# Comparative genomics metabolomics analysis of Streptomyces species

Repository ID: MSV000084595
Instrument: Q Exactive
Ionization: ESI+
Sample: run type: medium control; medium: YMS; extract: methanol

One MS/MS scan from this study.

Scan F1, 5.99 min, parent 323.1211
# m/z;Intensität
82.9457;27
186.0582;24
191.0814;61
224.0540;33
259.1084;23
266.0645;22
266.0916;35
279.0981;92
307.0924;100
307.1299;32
Ion formula probably C13H20N2NaO6+. This ion alone may not settle the call.
